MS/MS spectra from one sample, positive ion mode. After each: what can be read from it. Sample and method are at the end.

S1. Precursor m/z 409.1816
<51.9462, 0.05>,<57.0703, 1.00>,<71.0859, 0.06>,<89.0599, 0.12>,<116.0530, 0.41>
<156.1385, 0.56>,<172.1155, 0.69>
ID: No annotation. Observed at 177 s.

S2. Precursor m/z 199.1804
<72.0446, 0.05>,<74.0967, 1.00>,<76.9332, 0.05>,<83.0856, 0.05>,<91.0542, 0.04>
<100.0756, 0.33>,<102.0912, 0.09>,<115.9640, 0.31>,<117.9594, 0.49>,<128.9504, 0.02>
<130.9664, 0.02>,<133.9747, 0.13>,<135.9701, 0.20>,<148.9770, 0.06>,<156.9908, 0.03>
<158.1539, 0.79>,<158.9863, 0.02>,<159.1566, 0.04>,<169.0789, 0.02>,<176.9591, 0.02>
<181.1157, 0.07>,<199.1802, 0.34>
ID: Ion formula C11H23N2O+; adduct and structure open. Likely class: Organic carbonic acids and derivatives. This scan alone may not settle the call. Estimated probability 0.94. Observed at 177 s.
Fragment ions: 199.1802 = C11H23N2O+ (precursor); 158.1539 = C9H20NO+ loss of C2H3N; 102.0912 = C5H12NO+ loss of C6H11N; 100.0756 = C5H10NO+ loss of C6H13N; 91.0542 = C7H7+ loss of C4H16N2O; 83.0856 = C6H11+ loss of C5H12N2O; 74.0967 = C4H12N+ loss of C7H11NO; 72.0446 = C3H6NO+ loss of C8H17N

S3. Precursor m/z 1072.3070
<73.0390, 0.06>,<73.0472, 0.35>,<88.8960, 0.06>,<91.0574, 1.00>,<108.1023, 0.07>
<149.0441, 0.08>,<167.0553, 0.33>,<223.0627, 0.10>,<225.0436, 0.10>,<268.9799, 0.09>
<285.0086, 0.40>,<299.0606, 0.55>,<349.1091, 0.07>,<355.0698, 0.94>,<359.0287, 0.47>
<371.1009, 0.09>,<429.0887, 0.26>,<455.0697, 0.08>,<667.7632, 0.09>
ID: Reads as siloxane background ion. Estimated probability 0.95. Observed at 178 s.

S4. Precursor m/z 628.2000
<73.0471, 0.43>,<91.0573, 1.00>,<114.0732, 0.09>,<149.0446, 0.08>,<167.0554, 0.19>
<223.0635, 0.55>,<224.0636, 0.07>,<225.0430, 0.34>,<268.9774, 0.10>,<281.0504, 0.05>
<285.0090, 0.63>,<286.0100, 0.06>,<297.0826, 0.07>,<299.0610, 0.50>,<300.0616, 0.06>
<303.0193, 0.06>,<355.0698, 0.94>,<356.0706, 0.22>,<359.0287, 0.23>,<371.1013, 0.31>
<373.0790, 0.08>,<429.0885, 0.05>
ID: Reads as siloxane background ion. Estimated probability 0.95. Observed at 178 s.

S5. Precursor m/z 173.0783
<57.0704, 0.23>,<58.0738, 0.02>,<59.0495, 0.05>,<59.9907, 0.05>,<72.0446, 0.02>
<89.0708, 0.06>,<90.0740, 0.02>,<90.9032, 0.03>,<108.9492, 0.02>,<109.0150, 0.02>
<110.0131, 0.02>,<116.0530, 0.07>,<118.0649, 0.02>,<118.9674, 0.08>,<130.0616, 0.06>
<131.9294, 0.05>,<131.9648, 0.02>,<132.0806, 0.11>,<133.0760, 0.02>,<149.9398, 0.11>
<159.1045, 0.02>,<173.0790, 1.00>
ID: Not annotated. Observed at 179 s.

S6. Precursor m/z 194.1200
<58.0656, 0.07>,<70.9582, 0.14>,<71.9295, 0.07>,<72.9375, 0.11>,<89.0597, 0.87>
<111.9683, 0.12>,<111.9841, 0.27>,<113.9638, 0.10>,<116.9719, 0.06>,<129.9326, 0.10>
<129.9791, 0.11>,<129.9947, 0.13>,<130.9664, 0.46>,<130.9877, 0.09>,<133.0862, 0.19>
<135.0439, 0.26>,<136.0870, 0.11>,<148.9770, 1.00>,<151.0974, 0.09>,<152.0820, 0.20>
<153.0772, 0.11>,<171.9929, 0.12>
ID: No confident match or formula. Observed at 180 s.

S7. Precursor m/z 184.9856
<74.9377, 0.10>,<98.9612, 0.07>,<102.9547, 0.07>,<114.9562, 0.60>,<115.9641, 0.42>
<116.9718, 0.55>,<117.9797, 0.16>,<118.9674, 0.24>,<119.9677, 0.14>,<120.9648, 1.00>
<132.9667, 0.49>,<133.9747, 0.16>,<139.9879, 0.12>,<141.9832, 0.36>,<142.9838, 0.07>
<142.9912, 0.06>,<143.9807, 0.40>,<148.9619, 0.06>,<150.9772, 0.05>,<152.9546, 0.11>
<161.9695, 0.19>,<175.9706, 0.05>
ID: Reads as inorganic or metal-containing ion. Estimated probability 0.80. Observed at 181 s.

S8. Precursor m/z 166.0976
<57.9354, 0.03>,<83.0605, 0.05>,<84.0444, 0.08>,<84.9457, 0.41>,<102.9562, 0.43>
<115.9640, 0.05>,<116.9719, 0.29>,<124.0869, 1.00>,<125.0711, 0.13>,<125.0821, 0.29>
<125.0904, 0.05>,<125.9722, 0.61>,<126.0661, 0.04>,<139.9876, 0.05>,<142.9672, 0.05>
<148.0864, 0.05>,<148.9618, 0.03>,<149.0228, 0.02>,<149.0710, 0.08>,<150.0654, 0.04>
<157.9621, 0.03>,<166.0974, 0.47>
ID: C8H12N3O+; most likely C8H11N3O as [M+H]+. No structure assigned. Observed at 181 s.

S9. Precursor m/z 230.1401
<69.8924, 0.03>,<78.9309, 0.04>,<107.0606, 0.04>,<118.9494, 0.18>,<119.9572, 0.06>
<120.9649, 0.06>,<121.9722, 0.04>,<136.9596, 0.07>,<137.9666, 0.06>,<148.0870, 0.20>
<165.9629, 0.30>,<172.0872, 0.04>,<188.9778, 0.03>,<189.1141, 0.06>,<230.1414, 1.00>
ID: Ion formula C12H16N5+; adduct and structure open. This scan alone may not settle the call. Observed at 184 s.

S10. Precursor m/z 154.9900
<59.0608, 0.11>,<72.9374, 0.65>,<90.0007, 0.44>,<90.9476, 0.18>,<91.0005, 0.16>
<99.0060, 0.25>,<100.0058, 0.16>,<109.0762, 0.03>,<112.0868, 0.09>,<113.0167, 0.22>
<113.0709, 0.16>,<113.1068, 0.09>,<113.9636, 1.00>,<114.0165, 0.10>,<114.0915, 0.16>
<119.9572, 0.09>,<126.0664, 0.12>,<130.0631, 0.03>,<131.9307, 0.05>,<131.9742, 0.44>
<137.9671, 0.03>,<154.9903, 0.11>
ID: Reads as iron adduct ion (FeC4H7N2O+). Estimated probability 0.91. Observed at 184 s.

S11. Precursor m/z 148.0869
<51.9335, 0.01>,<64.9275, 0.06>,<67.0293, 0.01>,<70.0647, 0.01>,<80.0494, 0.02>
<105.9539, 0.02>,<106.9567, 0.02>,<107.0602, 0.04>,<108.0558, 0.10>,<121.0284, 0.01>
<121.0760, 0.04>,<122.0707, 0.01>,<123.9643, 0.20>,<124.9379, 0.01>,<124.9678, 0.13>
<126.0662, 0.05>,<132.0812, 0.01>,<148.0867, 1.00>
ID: C8H10N3+; most likely C8H9N3 as [M+H]+. No structure assigned. Observed at 185 s.

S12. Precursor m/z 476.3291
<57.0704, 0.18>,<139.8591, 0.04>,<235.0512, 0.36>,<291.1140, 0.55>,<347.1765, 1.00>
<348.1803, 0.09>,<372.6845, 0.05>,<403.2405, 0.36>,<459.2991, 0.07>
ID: Best ion formula, uncertain: C28H47NO3P+. Likely class: Benzene and substituted derivatives. Estimated probability 0.81. Observed at 185 s.
Possible structures for C28H43O3P [M+NH4]+ (probability): bis(2,4-ditert-butylphenyl) hydrogen phosphite, CC(C)(C)c1ccc(OP(O)Oc2ccc(C(C)(C)C)cc2C(C)(C)C)c(C(C)(C)C)c1, p=0.35; something else, p=0.65
Fragment ions: 403.2405 = C24H36O3P+ loss of C4H11N; 347.1765 = C20H28O3P+ loss of C8H19N; 291.1140 = C16H20O3P+ loss of C12H27N; 235.0512 = C12H12O3P+; 57.0704 = C4H9+

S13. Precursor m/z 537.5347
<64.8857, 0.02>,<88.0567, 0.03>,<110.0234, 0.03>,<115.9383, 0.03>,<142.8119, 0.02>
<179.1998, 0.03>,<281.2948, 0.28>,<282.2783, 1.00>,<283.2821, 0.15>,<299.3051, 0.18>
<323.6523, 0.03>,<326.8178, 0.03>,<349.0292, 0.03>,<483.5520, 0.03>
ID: [M+H]+ of C34H68N2O2; a weak lead is N-[2-(hexadecanoylamino)ethyl]hexadecanamide, CCCCCCCCCCCCCCCC(=O)NCCNC(=O)CCCCCCCCCCCCCCC or something close to it. Likely class: Fatty Acyls. Estimated probability 0.50. Observed at 186 s.
Possible structures for C34H68N2O2 [M+H]+ (probability): N-[2-(hexadecanoylamino)ethyl]hexadecanamide, CCCCCCCCCCCCCCCC(=O)NCCNC(=O)CCCCCCCCCCCCCCC, p=0.39; something else, p=0.61
Fragment ions: 299.3051 = C18H39N2O+; 282.2783 = C18H36NO+; 281.2948 = C18H37N2+

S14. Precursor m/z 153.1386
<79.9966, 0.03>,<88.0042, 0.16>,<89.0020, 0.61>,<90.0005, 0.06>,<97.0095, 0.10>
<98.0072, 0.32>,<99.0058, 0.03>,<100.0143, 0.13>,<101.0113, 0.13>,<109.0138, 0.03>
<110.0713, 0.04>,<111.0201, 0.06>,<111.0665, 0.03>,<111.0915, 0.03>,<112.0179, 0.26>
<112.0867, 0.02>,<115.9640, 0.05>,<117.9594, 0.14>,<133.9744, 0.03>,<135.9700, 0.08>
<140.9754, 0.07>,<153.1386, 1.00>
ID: Ion formula C9H17N2+; adduct and structure open. This ion alone may not settle the call. Much of the strong signal is not assigned to this ion. Observed at 186 s.

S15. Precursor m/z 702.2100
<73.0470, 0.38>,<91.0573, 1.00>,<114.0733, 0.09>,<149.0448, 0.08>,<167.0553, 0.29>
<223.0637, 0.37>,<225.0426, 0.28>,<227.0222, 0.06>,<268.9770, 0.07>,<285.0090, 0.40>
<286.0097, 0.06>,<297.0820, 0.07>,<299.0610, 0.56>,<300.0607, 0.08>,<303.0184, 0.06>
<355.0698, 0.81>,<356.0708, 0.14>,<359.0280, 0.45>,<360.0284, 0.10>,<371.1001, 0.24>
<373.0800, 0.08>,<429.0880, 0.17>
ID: Reads as siloxane background ion. Estimated probability 0.95. Observed at 187 s.

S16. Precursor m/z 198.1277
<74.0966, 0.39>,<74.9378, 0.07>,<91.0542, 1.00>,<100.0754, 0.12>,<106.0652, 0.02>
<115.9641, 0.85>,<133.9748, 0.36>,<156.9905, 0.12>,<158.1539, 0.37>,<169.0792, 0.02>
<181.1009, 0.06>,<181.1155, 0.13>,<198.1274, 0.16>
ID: Ion formula C14H16N+; adduct and structure open. Much of the strong signal is not assigned to this ion. Observed at 187 s.

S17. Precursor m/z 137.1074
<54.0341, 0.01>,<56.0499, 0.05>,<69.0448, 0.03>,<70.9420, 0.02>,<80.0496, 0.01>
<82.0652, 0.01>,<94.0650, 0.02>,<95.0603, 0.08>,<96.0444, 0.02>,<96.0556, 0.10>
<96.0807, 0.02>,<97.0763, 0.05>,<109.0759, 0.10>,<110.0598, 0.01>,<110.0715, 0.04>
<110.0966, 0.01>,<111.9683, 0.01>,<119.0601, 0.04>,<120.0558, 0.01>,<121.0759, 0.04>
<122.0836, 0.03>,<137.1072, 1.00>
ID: Ion formula C8H13N2+; adduct and structure open. Estimated probability 0.98. Observed at 189 s.
Possible structures for C8H12N2 [M+H]+ (probability): 2-ethyl-3,5-dimethylpyrazine, CCc1ncc(C)nc1C, p=0.07; 2,3,5,6-Tetramethylpyrazine, Cc1nc(C)c(C)nc1C, p=0.06; 3-Ethyl-2,5-dimethylpyrazine, CCc1nc(C)cnc1C, p=0.06; 2-Isopropyl-5-methylpyrazine, Cc1cnc(C(C)C)cn1, p=0.04; 5-Ethyl-2,3-dimethylpyrazine, CCc1cnc(C)c(C)n1, p=0.03; something else, p=0.74
Fragment ions: 137.1072 = C8H13N2+ (precursor); 122.0836 = C7H10N2+•; 121.0759 = C7H9N2+ loss of CH4; 110.0966 = C7H12N+ loss of HCN; 109.0759 = C6H9N2+ loss of C2H4; 97.0763 = C5H9N2+ loss of C3H4; 96.0807 = C6H10N+ loss of C2H3N; 95.0603 = C5H7N2+ loss of C3H6; 94.0650 = C6H8N+ loss of C2H5N; 82.0652 = C5H8N+ loss of C3H5N; 80.0496 = C5H6N+ loss of C3H7N; 69.0448 = C3H5N2+ loss of C5H8; 56.0499 = C3H6N+ loss of C5H7N; 54.0341 = C3H4N+ loss of C5H9N

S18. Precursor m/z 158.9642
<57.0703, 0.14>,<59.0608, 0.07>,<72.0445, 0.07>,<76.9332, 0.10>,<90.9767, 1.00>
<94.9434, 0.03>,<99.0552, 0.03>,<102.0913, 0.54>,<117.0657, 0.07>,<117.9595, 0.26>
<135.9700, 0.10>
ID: Reads as inorganic or metal-containing ion. This scan alone may not settle the call. Estimated probability 0.78. Observed at 191 s.

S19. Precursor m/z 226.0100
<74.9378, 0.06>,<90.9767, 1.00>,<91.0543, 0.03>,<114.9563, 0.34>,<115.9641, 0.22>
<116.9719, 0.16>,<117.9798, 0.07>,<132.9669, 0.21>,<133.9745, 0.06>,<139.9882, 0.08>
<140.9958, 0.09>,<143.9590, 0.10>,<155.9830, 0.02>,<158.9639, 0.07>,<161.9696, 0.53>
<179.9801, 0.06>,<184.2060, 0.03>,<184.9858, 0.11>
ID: Reads as inorganic or metal-containing ion. Estimated probability 0.80. Observed at 191 s.

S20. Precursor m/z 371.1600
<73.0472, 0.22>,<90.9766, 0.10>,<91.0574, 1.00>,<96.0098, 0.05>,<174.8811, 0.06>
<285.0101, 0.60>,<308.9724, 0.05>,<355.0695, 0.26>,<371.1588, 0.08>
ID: Reads as siloxane background ion. Estimated probability 0.95. Observed at 192 s.

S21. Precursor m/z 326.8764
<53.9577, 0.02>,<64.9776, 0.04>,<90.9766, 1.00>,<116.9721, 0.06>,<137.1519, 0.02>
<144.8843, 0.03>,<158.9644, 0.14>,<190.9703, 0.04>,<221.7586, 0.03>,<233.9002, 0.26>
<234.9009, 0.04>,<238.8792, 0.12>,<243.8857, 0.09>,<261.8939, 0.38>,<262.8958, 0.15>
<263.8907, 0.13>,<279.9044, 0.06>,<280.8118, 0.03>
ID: Reads as inorganic or metal-containing ion. Estimated probability 0.80. Observed at 193 s.

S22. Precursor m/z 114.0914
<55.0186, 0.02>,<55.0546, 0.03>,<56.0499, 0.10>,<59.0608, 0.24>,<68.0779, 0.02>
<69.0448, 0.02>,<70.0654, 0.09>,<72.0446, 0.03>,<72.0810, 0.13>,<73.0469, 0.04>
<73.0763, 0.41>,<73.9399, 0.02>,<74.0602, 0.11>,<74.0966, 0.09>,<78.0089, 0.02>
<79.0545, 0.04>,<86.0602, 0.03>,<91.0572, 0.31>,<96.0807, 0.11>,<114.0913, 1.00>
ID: C6H12NO+; most likely C6H11NO as [M+H]+. No structure assigned. Observed at 195 s.

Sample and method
Instrument: Q Exactive
Study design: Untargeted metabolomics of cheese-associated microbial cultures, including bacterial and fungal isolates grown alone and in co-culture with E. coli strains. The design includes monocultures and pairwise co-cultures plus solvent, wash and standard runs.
Run type: blank
Method: C18 RP-UHPLC positive, Q Exactive
Data set: cheese cultures - Jan 2018
